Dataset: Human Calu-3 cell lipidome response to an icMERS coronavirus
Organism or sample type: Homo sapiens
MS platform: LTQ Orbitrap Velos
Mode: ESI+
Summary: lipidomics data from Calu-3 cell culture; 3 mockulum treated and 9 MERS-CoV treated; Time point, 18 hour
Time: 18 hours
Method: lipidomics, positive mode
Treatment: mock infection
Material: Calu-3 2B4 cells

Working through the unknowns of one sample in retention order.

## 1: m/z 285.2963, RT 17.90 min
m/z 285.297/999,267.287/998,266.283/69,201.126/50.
Tentative composition C18H38NO+. The selected precursor is its M+1 isotope peak.

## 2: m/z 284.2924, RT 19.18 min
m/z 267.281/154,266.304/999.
Tentative composition C18H38NO+. Much of the strong signal is not assigned to this ion.

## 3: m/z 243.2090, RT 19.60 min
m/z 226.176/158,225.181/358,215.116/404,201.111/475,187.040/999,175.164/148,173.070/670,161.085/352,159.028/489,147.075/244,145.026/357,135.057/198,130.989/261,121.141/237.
Ion formula C18H27+; adduct and structure open. A better scan would help confirm this. Much of the strong signal is not assigned to this ion.

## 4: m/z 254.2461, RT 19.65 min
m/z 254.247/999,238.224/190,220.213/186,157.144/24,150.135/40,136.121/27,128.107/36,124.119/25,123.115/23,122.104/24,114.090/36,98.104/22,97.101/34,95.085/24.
Ion formula C16H32NO+; adduct and structure open. A better scan would help confirm this.

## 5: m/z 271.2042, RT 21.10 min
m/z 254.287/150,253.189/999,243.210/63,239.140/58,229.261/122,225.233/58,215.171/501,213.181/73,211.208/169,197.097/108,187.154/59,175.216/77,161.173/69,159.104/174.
Ion formula C19H27O+; adduct and structure open. A better scan would help confirm this. Much of the strong signal is not assigned to this ion.

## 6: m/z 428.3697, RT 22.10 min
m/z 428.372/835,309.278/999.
Tentative composition C25H50NO4+. Estimated probability 0.88.
Peak formulas, by exact mass: 428.372 = C25H50NO4+ (precursor); 309.278 = C20H37O2+

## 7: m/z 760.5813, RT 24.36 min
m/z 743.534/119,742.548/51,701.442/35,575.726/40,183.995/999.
Tentatively the lipid PC 34:1 (C42H82NO8P, [M+H]+). Estimated probability 0.68.

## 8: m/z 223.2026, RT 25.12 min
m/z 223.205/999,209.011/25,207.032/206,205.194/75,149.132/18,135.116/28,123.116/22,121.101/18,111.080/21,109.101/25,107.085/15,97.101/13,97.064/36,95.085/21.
Small ions: 149.132 C11H17+.

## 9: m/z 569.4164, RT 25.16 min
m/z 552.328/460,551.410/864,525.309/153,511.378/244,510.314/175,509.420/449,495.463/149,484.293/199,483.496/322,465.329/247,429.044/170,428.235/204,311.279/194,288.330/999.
Tentative composition C36H57O5+.

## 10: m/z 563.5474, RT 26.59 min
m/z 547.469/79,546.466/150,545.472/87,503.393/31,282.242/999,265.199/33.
Ion formula C36H71N2O2+; adduct and structure open. A better scan would help confirm this. Estimated probability 0.97.
Peak formulas, by exact mass: 282.242 = C17H32NO2+

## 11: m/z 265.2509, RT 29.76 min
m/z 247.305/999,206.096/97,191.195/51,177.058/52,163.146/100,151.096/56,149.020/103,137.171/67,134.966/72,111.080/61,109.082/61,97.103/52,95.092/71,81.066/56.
Ion formula C18H33O+; adduct and structure open. A better scan would help confirm this. Much of the strong signal is not assigned to this ion.

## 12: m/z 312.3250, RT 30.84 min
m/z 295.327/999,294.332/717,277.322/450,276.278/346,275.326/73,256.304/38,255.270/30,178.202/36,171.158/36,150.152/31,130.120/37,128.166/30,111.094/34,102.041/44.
Tentative composition C20H42NO+. A better scan would help confirm this. Much of the strong signal is not assigned to this ion.

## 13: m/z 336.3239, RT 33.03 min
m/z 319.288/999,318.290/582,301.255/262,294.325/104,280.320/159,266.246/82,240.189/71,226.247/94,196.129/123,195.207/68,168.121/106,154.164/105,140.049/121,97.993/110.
Ranked ion formulas (unconfirmed): C22H42NO+ 0.27.

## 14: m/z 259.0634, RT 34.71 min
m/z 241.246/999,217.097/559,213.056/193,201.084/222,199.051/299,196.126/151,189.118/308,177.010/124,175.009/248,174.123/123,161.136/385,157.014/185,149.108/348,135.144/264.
Unassigned.

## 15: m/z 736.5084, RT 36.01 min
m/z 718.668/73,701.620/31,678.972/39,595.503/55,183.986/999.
Tentatively the lipid PS 32:0 (C38H74NO10P, [M+H]+). Estimated probability 0.58.
Peak formulas, by exact mass: 595.503 = C33H72O6P+
